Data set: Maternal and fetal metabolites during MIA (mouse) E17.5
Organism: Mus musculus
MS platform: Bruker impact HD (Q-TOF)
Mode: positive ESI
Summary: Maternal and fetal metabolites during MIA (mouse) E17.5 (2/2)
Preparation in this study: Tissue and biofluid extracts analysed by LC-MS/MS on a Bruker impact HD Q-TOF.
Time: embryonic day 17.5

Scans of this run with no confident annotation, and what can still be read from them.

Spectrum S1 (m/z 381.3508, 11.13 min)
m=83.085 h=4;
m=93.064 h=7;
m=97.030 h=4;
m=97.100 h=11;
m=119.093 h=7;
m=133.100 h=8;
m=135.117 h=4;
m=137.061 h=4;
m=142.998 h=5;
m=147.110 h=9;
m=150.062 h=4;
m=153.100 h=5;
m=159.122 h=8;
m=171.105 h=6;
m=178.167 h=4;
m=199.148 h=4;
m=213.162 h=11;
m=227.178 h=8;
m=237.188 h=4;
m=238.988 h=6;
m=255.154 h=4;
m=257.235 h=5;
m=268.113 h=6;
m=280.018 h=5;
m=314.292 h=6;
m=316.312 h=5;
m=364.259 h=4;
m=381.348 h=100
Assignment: Ion formula probably C28H45+.

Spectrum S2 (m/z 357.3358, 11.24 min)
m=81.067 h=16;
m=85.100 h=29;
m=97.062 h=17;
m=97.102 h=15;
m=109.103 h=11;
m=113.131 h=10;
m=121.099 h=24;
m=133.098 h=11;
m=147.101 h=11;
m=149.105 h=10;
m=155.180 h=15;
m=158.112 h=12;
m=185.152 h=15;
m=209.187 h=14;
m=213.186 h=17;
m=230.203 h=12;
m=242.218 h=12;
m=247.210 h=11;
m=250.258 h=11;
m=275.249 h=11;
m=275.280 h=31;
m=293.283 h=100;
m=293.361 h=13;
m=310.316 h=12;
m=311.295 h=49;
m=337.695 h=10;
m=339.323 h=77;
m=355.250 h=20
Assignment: Composition C22H45O3+; not identified further.

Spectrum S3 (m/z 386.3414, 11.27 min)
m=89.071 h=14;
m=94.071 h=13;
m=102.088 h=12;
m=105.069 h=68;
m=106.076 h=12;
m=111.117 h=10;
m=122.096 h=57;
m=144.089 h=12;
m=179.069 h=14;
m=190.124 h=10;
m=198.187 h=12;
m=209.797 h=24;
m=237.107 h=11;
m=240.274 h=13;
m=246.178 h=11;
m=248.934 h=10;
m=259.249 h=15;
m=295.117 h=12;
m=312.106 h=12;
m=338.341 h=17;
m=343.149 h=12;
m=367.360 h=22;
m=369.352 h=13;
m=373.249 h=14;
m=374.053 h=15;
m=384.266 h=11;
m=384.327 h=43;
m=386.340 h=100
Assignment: Likely formula C26H43NO ([M+H]+, ion C26H44NO+).

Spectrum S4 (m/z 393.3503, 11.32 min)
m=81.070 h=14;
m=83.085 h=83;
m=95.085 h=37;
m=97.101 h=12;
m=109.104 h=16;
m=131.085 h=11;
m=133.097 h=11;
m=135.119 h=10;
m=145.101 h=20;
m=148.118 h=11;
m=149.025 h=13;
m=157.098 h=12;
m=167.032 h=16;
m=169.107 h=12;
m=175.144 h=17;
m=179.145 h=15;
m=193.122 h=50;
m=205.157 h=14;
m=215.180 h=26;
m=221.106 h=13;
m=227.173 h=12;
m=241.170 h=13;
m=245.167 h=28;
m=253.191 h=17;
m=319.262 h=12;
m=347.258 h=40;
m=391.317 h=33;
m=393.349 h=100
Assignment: Small ions: 169.107 C7H13N4O+, 145.101 C11H13+, 133.097 C5H13N2O2+, 131.085 C10H11+, 97.101 C7H13+, 95.085 C7H11+, 83.085 C6H11+, 81.070 C6H9+.

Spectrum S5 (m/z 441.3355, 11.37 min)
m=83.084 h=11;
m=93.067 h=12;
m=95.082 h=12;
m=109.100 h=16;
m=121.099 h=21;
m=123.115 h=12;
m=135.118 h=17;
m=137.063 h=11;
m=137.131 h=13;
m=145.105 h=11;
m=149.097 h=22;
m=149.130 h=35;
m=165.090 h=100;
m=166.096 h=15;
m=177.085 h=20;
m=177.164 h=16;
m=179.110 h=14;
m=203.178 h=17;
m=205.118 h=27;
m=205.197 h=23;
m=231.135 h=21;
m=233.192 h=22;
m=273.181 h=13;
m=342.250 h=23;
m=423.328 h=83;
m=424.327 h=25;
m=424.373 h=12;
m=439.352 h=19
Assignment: Composition C29H45O3+; not identified further. A better scan would help confirm this. Much of the strong signal is not assigned to this ion.

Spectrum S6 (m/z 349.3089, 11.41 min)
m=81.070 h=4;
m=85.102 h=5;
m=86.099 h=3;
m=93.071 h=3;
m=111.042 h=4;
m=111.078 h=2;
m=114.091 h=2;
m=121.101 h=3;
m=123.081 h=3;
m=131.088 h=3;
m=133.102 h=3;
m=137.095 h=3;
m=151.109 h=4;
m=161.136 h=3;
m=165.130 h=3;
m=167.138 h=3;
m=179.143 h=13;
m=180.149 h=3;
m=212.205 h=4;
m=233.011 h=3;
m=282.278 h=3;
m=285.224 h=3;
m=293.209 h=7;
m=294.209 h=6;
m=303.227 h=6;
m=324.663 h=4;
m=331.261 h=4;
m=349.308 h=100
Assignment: Ion formula probably C23H41O2+. A better scan would help confirm this.

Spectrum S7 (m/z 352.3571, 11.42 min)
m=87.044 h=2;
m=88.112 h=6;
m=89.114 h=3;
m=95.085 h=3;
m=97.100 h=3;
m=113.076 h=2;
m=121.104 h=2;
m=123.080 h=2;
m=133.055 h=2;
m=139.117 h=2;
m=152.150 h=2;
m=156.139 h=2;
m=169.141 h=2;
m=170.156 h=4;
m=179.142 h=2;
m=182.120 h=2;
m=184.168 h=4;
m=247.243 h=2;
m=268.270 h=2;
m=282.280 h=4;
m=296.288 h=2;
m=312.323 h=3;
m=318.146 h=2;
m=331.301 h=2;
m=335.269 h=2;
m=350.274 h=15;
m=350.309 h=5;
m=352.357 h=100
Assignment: Small ions: 123.080 C8H11O+, 95.085 C7H11+, 88.112 C5H14N+, 87.044 C4H7O2+.

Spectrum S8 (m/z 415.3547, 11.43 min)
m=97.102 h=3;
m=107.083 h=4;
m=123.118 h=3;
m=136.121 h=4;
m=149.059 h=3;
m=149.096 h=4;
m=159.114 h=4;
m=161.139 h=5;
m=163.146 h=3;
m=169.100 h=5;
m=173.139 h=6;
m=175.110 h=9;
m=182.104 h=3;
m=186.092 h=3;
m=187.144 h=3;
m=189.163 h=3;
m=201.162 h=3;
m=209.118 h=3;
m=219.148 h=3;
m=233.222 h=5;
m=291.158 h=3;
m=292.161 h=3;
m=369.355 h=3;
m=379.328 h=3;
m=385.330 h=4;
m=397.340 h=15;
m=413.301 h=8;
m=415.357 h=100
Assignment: Small ions: 169.100 C13H13+, 161.139 C6H17N4O+, 149.096 C10H13O+.
